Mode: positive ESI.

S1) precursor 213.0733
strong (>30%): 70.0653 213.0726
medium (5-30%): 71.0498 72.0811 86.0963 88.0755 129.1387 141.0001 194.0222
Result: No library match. No formula scored well. By mass alone: 71.0498 C4H7O+, 70.0653 C4H8N+. Commonly read as 70.0653 (proline immonium), though other structures fit. Eluted at 0.5 min.

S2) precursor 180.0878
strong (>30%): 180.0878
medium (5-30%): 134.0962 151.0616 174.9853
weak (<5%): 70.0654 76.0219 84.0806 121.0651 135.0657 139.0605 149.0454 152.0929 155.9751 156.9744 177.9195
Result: Tentative composition C7H10N5O+. Eluted at 0.6 min.

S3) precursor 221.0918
strong (>30%): 90.0549 [C3H8NO2+] 202.1070
medium (5-30%): 72.0446 [C3H6NO+] 85.0648 [C5H9O+] 91.0582 98.0235 [C4H4NO2+] 103.0752 116.0340 [C4H6NO3+] 124.0756 [C7H10NO+ (loss of C4H3NO2)] 142.0862 158.0600 [C10H8NO+ (loss of CH5NO2)] 175.0863 [C10H11N2O+ (loss of CH2O2)] 184.0966 203.1104
weak (<5%): 57.0703 69.0701 95.0490 [C6H7O+] 185.1001
Result: Tentative composition C11H13N2O3+. (p = 0.69). Eluted at 0.5 min.
Structure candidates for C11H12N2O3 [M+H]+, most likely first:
Oxindolylalanine, NC(CC1C(=O)Nc2ccccc21)C(=O)O (15%)
not listed (85%)

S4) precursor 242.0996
strong (>30%): 242.0995 [C9H17NNaO5+ precursor]
medium (5-30%): 112.0367 [C3H7NNaO2+] 153.0519 [C6H10NaO3+ (loss of C3H7NO2)] 224.0892 [C9H15NNaO4+ (loss of H2O)]
weak (<5%): 84.0808 [C5H10N+] 86.0963 [C5H12N+] 171.0625 [C6H12NaO4+ (loss of C3H5NO)]
Result: [M+Na]+ of C9H17NO5, probably pantothenic acid, CC(C)(CO)C(O)C(=O)NCCC(=O)O. (p = 0.85). Eluted at 0.6 min.
Structure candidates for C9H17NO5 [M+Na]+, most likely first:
pantothenic acid, CC(C)(CO)C(O)C(=O)NCCC(=O)O (85%)
not listed (15%)

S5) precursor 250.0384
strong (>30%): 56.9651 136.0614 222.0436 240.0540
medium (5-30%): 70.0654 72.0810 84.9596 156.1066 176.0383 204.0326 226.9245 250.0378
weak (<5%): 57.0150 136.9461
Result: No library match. No formula scored well. Precursor loses CO to 222.0436, C2H2O3 to 176.0383. By mass alone: 136.0614 C5H6N5+, 72.0810 C4H10N+, 70.0654 C4H8N+. Commonly read as 136.0614 (protonated adenine), 70.0654 (proline immonium), though other structures fit. Eluted at 0.5 min.

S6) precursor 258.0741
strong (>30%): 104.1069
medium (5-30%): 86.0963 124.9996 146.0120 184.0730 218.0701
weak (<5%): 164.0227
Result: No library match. Candidate ion formulas, none certain: C7H17NO7P+ (score 0.15, explains 82%). By mass alone: 104.1069 C5H14NO+, 86.0963 C5H12N+. Commonly read as 104.1069 (choline), though other structures fit. Eluted at 0.6 min.

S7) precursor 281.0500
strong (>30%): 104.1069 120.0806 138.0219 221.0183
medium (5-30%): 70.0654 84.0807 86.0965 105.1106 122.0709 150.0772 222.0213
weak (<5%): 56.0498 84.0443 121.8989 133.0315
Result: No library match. No formula scored well. By mass alone: 122.0709 C6H8N3+, 70.0654 C4H8N+. Eluted at 0.5 min.

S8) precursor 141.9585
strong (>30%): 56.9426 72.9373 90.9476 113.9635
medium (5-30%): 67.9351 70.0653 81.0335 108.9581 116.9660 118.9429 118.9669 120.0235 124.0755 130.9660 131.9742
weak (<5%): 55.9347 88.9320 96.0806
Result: Reads as inorganic or metal-containing ion. (p = 0.80). Eluted at 0.6 min.

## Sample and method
Species: Mus musculus
Instrument: Q Exactive
Preparation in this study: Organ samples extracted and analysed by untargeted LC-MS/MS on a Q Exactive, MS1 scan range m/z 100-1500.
This injection: material: thymus; sex: female
Title: ABX 3D Mouse Plates 22-28
